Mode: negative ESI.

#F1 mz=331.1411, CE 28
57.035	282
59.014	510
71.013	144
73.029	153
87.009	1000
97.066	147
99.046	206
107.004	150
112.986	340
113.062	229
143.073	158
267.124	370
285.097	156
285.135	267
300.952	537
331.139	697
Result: Ion formula C15H23O8-; adduct and structure open. A better scan would help confirm this. Elutes at 12.3 min.
Peaks:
57.035 C3H5O-
59.014 C2H3O2-
71.013 C3H3O2-
73.029 C3H5O2-
87.009 C3H3O3-
97.066 C6H9O-
99.046 C5H7O2-
113.062 C6H9O2-
267.124 C14H19O5- loss of CH2O2 + H2O
285.135 C14H21O6- loss of CH2O2
331.139 precursor

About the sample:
Organism or sample type: Mus musculus
Mass spectrometer: Thermo Q Exactive HF hybrid Orbitrap
Study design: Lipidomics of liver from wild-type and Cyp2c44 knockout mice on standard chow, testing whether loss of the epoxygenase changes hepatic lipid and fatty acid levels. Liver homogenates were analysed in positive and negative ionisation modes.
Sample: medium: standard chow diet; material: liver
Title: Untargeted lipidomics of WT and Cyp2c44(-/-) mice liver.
